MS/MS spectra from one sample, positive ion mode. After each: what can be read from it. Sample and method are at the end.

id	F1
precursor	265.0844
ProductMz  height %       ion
  202.052         2
  136.061        22 C4H10NO4+
  130.049        13 C5H8NO3+ from *C(=O)CCC(N)C(=O)O
  121.012         4 C3H5O5+
  120.018         4
  119.016       100 C4H7O2S+ from *C(CSC)C(=O)O
  102.055         2
   90.037         2
   84.045        33 C4H6NO+
   77.006         3
   73.029         5 C3H5O2+
Interpretation: Likely Glutamyl-S-methylcysteine, CSCC(NC(=O)CCC(N)C(=O)O)C(=O)O (C9H16N2O5S, [M+H]+). Confidence 0.71. RT 0.3 min.
Candidates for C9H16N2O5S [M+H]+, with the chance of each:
- 71% Glutamyl-S-methylcysteine, CSCC(NC(=O)CCC(N)C(=O)O)C(=O)O
- 29% other

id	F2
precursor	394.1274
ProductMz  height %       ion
  265.084         7 C9H17N2O5S+ from *NC(CCC(=O)NC(CSC)C(=O)O)C(=O)O
  248.058        11 C9H14NO5S+ from *C(CCC(=O)NC(CSC)C(=O)O)C(=O)O
  242.063         6 C5H12N3O8+
  241.085         3
  202.051        12 C8H12NO3S+
  195.078         7 C6H15N2O3S+
  168.063        15
  158.025         5 C6H8NO2S+
  136.043        14 C4H10NO2S+ from *NC(CSC)C(=O)O
  130.049        31 C5H8NO3+ from *C(=O)CCC(N)C(=O)O
  121.010         5  C7H5S+
  120.020         3
  119.016       100 C4H7O2S+ from *C(CSC)C(=O)O
   84.044        17 C4H6NO+
Interpretation: Likely CSCC(NC(=O)CCC(NC(=O)CCC(N)C(=O)O)C(=O)O)C(=O)O (C14H23N3O8S, [M+H]+). Class: Carboxylic acids and derivatives. Confidence 0.76. RT 0.5 min.
Candidates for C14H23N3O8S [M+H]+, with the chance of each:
- 76% CSCC(NC(=O)CCC(NC(=O)CCC(N)C(=O)O)C(=O)O)C(=O)O
- 24% other

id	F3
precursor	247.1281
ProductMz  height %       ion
  230.101        13 C10H16NO5+
  185.101         6
  184.096        70 C9H14NO3+
  183.110         4
  156.101        27 C8H14NO2+
  138.091         6 C8H12NO+
  137.106         4
  130.049        21 C5H8NO3+
  118.086        14 C5H12NO2+
  110.098         3
  102.055         5 C4H8NO2+
   85.048         3
   84.045       100 C4H6NO+
   72.082        39 C4H10N+
Interpretation: Tentatively gamma-glutamylvaline, CC(C)C(NC(=O)CCC(N)C(=O)O)C(=O)O (C10H18N2O5, [M+H]+). Class: Carboxylic acids and derivatives. Confidence 0.56. RT 0.5 min.
Candidates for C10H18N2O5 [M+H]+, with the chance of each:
- 56% gamma-glutamylvaline, CC(C)C(NC(=O)CCC(N)C(=O)O)C(=O)O
- 4% 2-amino-5-[[(1S)-1-carboxybutyl]amino]-5-oxopentanoic acid, CCCC(NC(=O)CCC(N)C(=O)O)C(=O)O
- 3% H-glu-val-oh, CC(C)C(NC(=O)C(N)CCC(=O)O)C(=O)O
- 37% other

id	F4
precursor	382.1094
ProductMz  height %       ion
  265.081         8
  230.047        42 C9H12NO4S+
  225.084         5
  209.125         6
  202.052        24 C8H12NO3S+
  175.117         7
  156.048         6 C7H10NOS+
  136.041        18 C4H10NO2S+
  130.049        13 C5H8NO3+
  120.016         5
  119.016       100 C4H7O2S+
  101.006        37 C4H5OS+
   90.038        14 C3H8NS+
   84.046        15
Interpretation: Ion C13H24N3O6S2+, likely [M+H]+ of C13H23N3O6S2; structure open. Class: Carboxylic acids and derivatives. Confidence 0.73. RT 0.6 min.
Candidates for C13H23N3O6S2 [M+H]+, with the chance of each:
- 10% CSCC(N)C(=O)NC(CCC(=O)NC(CSC)C(=O)O)C(=O)O (in silico)
- 90% other

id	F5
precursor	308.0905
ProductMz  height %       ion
  202.086        10
  202.053        15 C8H12NO3S+
  182.081         8 C9H12NO3+
  165.054        27 C9H9O3+
  147.042         9
  136.075        65 C8H10NO+
  136.046        10
  130.049        23 C5H8NO3+
  129.103        10
  123.041        30
  119.050        15
  119.015       100 C4H7O2S+
   85.030         6
   84.045        35 C4H6NO+
Interpretation: Ion C10H18N3O6S+, likely [M+H]+ of C10H17N3O6S; structure open. Confidence 0.89. RT 0.6 min.
Candidates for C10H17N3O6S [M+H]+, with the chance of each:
- 15% CSCC(NC(=O)CCC(NC(N)=O)C(=O)O)C(=O)O (in silico)
- 85% other

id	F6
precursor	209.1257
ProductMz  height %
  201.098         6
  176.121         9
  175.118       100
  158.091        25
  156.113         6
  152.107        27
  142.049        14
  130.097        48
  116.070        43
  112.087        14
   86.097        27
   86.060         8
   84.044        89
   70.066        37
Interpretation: Small ions: 116.070 C5H10NO2+, 86.097 C5H12N+, 86.060 C4H8NO+, 84.044 C4H6NO+, 70.066 C4H8N+. Commonly read as 86.097 (leucine or isoleucine immonium), 84.044 (glutamate or glutamine fragment), 70.066 (proline immonium), though other structures fit. RT 0.6 min.

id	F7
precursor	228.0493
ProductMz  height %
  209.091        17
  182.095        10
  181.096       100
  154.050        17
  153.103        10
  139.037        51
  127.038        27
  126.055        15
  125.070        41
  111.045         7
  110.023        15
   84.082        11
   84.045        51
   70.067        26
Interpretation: Composition C9H10NO6+; not identified further. A better scan would help confirm this. Some main peaks are unassigned, so the spectrum may be mixed. RT 0.6 min.

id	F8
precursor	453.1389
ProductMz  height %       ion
  292.088         4
  291.085        28 C15H15O6+
  273.075         3
  208.068         3
  207.064        15 C11H11O4+
  169.049         3
  165.054        18 C9H9O3+
  161.059         3
  151.037         3
  147.043        13 C9H7O2+
  140.041         8
  139.038       100 C7H7O3+
  124.047         3
  123.044        28 C7H7O2+
Interpretation: [M+H]+ of C21H24O11; a weak lead is Catechin 7-O-glucopyranoside, OCC1OC(Oc2cc(O)c3c(c2)OC(c2ccc(O)c(O)c2)C(O)C3)C(O)C(O)C1O or something close to it. Class: Flavonoids. Confidence 0.53. RT 0.9 min.
Candidates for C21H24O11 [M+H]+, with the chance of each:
- 32% Catechin 7-O-glucopyranoside, OCC1OC(Oc2cc(O)c3c(c2)OC(c2ccc(O)c(O)c2)C(O)C3)C(O)C(O)C1O
- 17% Catechin-5-O-glucoside, OCC1OC(Oc2cc(O)cc3c2CC(O)C(c2ccc(O)c(O)c2)O3)C(O)C(O)C1O
- 7% Catechin 4'-O-glucopyranoside, OCC1OC(Oc2ccc(C3Oc4cc(O)cc(O)c4CC3O)cc2O)C(O)C(O)C1O
- 5% Catechin 3'-glucoside, OCC1OC(Oc2cc(C3Oc4cc(O)cc(O)c4CC3O)ccc2O)C(O)C(O)C1O
- 39% other

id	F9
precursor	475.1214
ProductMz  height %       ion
  475.121       100 C21H24NaO11+ precursor
  365.056         6
  353.046         5
  291.083        10 C13H16NaO6+
  246.048         6
  237.023         9 C7H9O9+
  219.014         8 C7H7O8+
  201.006         4
  165.054        11 C9H9O3+
  151.040         5
  147.046         5
  140.043         7
  139.039        36 C7H7O3+
  123.043        11
Interpretation: [M+Na]+ of C21H24O11; a weak lead is Catechin 7-O-glucopyranoside, OCC1OC(Oc2cc(O)c3c(c2)OC(c2ccc(O)c(O)c2)C(O)C3)C(O)C(O)C1O or something close to it. Confidence 0.52. RT 0.9 min.
Candidates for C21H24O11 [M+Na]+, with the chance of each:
- 16% Catechin 7-O-glucopyranoside, OCC1OC(Oc2cc(O)c3c(c2)OC(c2ccc(O)c(O)c2)C(O)C3)C(O)C(O)C1O
- 14% Catechin-5-O-glucoside, OCC1OC(Oc2cc(O)cc3c2CC(O)C(c2ccc(O)c(O)c2)O3)C(O)C(O)C1O
- 7% Catechin 3-O-glucose, OCC1OC(OC2Cc3c(O)cc(O)cc3OC2c2ccc(O)c(O)c2)C(O)C(O)C1O
- 63% other

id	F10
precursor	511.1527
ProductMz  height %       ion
  382.109        15 C13H24N3O6S2+
  365.083         9 C13H21N2O6S2+
  271.091        10
  265.084        51
  248.058        11 C9H14NO5S+
  247.074        18
  230.047        68 C9H12NO4S+
  202.052        34 C8H12NO3S+
  156.047        11 C7H10NOS+
  136.042        46 C4H10NO2S+
  130.049        17 C5H8NO3+
  119.016       100 C4H7O2S+
  101.005        17 C4H5OS+
   90.037        22 C3H8NS+
Interpretation: Ion C18H31N4O9S2+, likely [M+H]+ of C18H30N4O9S2; structure open. Class: Carboxylic acids and derivatives. Confidence 0.88. RT 1.0 min.
Candidates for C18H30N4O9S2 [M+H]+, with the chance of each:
- 20% CSCC(NC(=O)CCC(NC(=O)C(CSC)NC(=O)CCC(N)C(=O)O)C(=O)O)C(=O)O (in silico)
- 80% other

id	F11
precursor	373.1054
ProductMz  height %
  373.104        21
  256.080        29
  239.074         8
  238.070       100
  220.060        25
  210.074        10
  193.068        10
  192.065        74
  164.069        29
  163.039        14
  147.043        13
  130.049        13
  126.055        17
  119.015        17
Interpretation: Tentative formulas, best first: C15H21N2O7S+, score 0.25. RT 1.0 min.

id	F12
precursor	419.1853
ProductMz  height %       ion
  387.181        15
  351.156        14 C17H23N2O6+
  339.159        20
  244.119        23 C11H18NO5+
  208.060        29 C10H10NO4+
  207.065        35
  198.112        22 C10H16NO3+
  191.107        28 C12H15O2+
  176.036        38
  175.039        26 C10H7O3+
  159.029        13
  158.027       100
  145.100        34 C11H13+
  131.086        27 C10H11+
Interpretation: Best ion formula, uncertain: C18H28N4NaO6+. This ion alone may not settle the call. Confidence 0.56. RT 1.3 min.

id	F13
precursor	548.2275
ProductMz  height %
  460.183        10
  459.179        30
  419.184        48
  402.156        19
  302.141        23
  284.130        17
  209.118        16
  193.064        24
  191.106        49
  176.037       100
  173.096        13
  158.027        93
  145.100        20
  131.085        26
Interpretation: Precursor loses C5H7NO3 to 419.184. Small ions: 131.085 C10H11+. Tentative formulas, best first: C24H39NO11P+, score 0.18; C28H38NO8S+, score 0.12. RT 2.0 min.

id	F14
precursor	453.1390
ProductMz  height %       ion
  292.090         4
  291.085        25 C15H15O6+
  243.062         5
  207.065        12 C11H11O4+
  181.050         3
  179.069         3
  165.054        17 C9H9O3+
  151.039         5 C8H7O3+
  148.047         3
  147.043        17 C9H7O2+
  140.040         8
  139.038       100 C7H7O3+
  123.044        30 C7H7O2+
  120.081         3
Interpretation: [M+H]+ of C21H24O11; a weak lead is Catechin 7-O-glucopyranoside, OCC1OC(Oc2cc(O)c3c(c2)OC(c2ccc(O)c(O)c2)C(O)C3)C(O)C(O)C1O or something close to it. Class: Flavonoids. Confidence 0.53. RT 2.4 min.
Candidates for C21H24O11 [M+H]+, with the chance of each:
- 31% Catechin 7-O-glucopyranoside, OCC1OC(Oc2cc(O)c3c(c2)OC(c2ccc(O)c(O)c2)C(O)C3)C(O)C(O)C1O
- 17% Catechin-5-O-glucoside, OCC1OC(Oc2cc(O)cc3c2CC(O)C(c2ccc(O)c(O)c2)O3)C(O)C(O)C1O
- 7% Catechin 4'-O-glucopyranoside, OCC1OC(Oc2ccc(C3Oc4cc(O)cc(O)c4CC3O)cc2O)C(O)C(O)C1O
- 5% Catechin 3'-glucoside, OCC1OC(Oc2cc(C3Oc4cc(O)cc(O)c4CC3O)ccc2O)C(O)C(O)C1O
- 40% other

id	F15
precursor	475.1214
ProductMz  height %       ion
  475.119       100 C21H24NaO11+ precursor
  339.044         5 C16H12NaO7+
  323.075         7
  293.085         4
  237.026         6
  161.019         4
  139.038        15
  123.044         7 C7H7O2+
Interpretation: [M+Na]+ of C21H24O11; a weak lead is Catechin 7-O-glucopyranoside, OCC1OC(Oc2cc(O)c3c(c2)OC(c2ccc(O)c(O)c2)C(O)C3)C(O)C(O)C1O or something close to it. A better scan would help confirm this. Confidence 0.51. RT 2.4 min.
Candidates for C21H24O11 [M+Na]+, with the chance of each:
- 25% Catechin 7-O-glucopyranoside, OCC1OC(Oc2cc(O)c3c(c2)OC(c2ccc(O)c(O)c2)C(O)C3)C(O)C(O)C1O
- 11% Catechin-5-O-glucoside, OCC1OC(Oc2cc(O)cc3c2CC(O)C(c2ccc(O)c(O)c2)O3)C(O)C(O)C1O
- 6% Catechin 3-O-glucose, OCC1OC(OC2Cc3c(O)cc(O)cc3OC2c2ccc(O)c(O)c2)C(O)C(O)C1O
- 58% other

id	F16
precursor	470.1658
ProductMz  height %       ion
  292.090        14
  291.086        69 C15H15O6+
  273.076         3
  249.074         4 C13H13O5+
  207.061        11
  181.052         4
  166.060         4
  165.053        24 C9H9O3+
  151.037         3
  147.045        12
  140.041         9
  139.038       100 C7H7O3+
  124.048         5
  123.043        30 C7H7O2+
Interpretation: [M+NH4]+ of C21H24O11; a weak lead is Catechin 7-O-glucopyranoside, OCC1OC(Oc2cc(O)c3c(c2)OC(c2ccc(O)c(O)c2)C(O)C3)C(O)C(O)C1O or something close to it. Class: Flavonoids. Confidence 0.53. RT 2.4 min.
Candidates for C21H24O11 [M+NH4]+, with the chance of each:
- 38% Catechin 7-O-glucopyranoside, OCC1OC(Oc2cc(O)c3c(c2)OC(c2ccc(O)c(O)c2)C(O)C3)C(O)C(O)C1O
- 11% Catechin 3-O-glucose, OCC1OC(OC2Cc3c(O)cc(O)cc3OC2c2ccc(O)c(O)c2)C(O)C(O)C1O
- 10% Catechin-5-O-glucoside, OCC1OC(Oc2cc(O)cc3c2CC(O)C(c2ccc(O)c(O)c2)O3)C(O)C(O)C1O
- 4% Catechin 3'-glucoside, OCC1OC(Oc2cc(C3Oc4cc(O)cc(O)c4CC3O)ccc2O)C(O)C(O)C1O
- 4% Catechin 4'-O-glucopyranoside, OCC1OC(Oc2ccc(C3Oc4cc(O)cc(O)c4CC3O)cc2O)C(O)C(O)C1O
- 33% other

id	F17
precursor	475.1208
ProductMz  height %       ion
  475.121       100 C21H24NaO11+ precursor
  365.057         3
  347.044         3
  323.073         3
  292.093         4
  291.085         5
  219.020         5
  165.054         5 C9H9O3+
  140.039         3
  139.039        23 C7H7O3+
  123.043         5
Interpretation: [M+Na]+ of C21H24O11; a weak lead is Catechin 7-O-glucopyranoside, OCC1OC(Oc2cc(O)c3c(c2)OC(c2ccc(O)c(O)c2)C(O)C3)C(O)C(O)C1O or something close to it. Confidence 0.52. RT 2.4 min.
Candidates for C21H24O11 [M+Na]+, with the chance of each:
- 16% Catechin 7-O-glucopyranoside, OCC1OC(Oc2cc(O)c3c(c2)OC(c2ccc(O)c(O)c2)C(O)C3)C(O)C(O)C1O
- 14% Catechin-5-O-glucoside, OCC1OC(Oc2cc(O)cc3c2CC(O)C(c2ccc(O)c(O)c2)O3)C(O)C(O)C1O
- 7% Catechin 3-O-glucose, OCC1OC(OC2Cc3c(O)cc(O)cc3OC2c2ccc(O)c(O)c2)C(O)C(O)C1O
- 63% other

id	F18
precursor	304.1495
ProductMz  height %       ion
  241.117        15 C11H17N2O4+
  198.111       100 C10H16NO3+
  171.122         7
  170.116        28 C9H16NO2+
  152.106        46 C9H14NO+
  145.029        10 C9H5O2+
  142.050        35 C6H8NO3+
  132.102        36 C6H14NO2+
  130.049        48 C5H8NO3+
  114.056        24 C5H8NO2+
  113.059         7 C6H9O2+
   86.097        48 C5H12N+
   85.029        10 C4H5O2+
   84.045        48 C4H6NO+
Interpretation: Ion C12H22N3O6+, likely [M+H]+ of C12H21N3O6; structure open. Class: Carboxylic acids and derivatives. Confidence 0.90. RT 2.7 min.

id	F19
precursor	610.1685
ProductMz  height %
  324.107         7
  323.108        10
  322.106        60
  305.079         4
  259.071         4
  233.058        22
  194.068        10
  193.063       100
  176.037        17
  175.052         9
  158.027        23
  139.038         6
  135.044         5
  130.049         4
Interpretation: Tentative formulas, best first: C20H37NO18P+, score 0.14. RT 2.7 min.

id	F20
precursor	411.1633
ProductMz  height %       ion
  411.162       100 C18H28NaO9+ precursor
  231.099        10 C12H16NaO3+
  204.055         4
  203.051        42 C6H12NaO6+
  177.057         5
   84.080         4
Interpretation: Best ion formula, uncertain: C18H28NaO9+. Confidence 0.89. RT 2.8 min.

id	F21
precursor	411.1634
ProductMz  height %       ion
  411.162       100 C18H28NaO9+ precursor
  409.108         3
  283.085         7
  249.108         5 C12H18NaO4+
  233.025        18 C6H10NaO8+
  231.098        12 C12H16NaO3+
  204.053         3
  203.053        55
  199.038         8 C12H7O3+
  178.056         4
  177.053        15
  149.059         3 C9H9O2+
  145.028        10 C9H5O2+
  131.085         4 C10H11+
Interpretation: Best ion formula, uncertain: C18H28NaO9+. Confidence 0.70. RT 2.9 min.

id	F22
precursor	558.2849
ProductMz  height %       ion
  365.195         8
  296.139        11 C17H18N3O2+
  292.142        14 C18H18N3O+
  239.092        12
  195.089        32
  178.061        10 C8H8N3O2+
  175.091        59
  167.093        23
  159.076        11 C6H11N2O3+
  127.087       100 C6H11N2O+
  110.072        81
  104.053         9
   86.097         9 C5H12N+
   70.067         9
Interpretation: Best ion formula, uncertain: C23H40N7O9+. The call may need more than this one scan. Confidence 0.59. RT 3.4 min.

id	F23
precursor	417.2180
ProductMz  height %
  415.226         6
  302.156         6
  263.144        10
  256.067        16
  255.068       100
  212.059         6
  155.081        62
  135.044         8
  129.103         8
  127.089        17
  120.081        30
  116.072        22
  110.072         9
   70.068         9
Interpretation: Small ions: 129.103 C6H13N2O+, 120.081 C8H10N+. Commonly read as 120.081 (phenylalanine immonium), though other structures fit. Tentative formulas, best first: C26H29N2O3+, score 0.08. RT 3.5 min.

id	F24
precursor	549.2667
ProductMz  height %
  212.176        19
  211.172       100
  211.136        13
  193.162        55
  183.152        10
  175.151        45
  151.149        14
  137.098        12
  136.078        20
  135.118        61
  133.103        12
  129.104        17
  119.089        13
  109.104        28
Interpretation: No confident match or formula. RT 3.9 min.

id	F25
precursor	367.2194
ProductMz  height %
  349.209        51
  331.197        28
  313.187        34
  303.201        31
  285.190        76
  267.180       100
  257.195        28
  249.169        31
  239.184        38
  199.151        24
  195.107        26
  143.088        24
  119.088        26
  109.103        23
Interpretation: Precursor loses H2O to 349.209, 2 H2O to 331.197, 3 H2O to 313.187. RT 3.9 min.

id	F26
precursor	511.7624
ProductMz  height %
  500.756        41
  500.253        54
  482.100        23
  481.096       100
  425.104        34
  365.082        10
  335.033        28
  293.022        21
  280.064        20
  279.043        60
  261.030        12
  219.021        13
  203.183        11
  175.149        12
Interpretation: Unknown. RT 5.8 min.

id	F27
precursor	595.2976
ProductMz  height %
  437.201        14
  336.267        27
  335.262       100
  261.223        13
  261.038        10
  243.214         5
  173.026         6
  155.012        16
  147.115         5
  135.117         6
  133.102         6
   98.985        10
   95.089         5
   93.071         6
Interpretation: Small ions: 135.117 C10H15+, 93.071 C7H9+. RT 6.3 min.

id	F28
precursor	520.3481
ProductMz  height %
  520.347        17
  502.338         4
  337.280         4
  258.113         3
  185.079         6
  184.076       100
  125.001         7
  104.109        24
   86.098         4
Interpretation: Unknown. RT 6.8 min.

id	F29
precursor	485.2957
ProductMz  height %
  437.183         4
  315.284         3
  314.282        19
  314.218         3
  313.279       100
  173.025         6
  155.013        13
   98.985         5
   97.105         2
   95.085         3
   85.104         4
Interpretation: Best ion formula, uncertain: C24H47NaO6P+. This ion alone may not settle the call. Some main peaks are unassigned, so the spectrum may be mixed. RT 7.1 min.

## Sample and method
Source given for the study: food metagenome
MS platform: maXis
Preparation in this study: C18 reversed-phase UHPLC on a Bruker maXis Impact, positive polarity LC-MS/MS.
Material: plum spread
Method: maXis Impact C18 RP-UHPLC positive mode
Setting: food
Study: GFOP CMI workshop test data
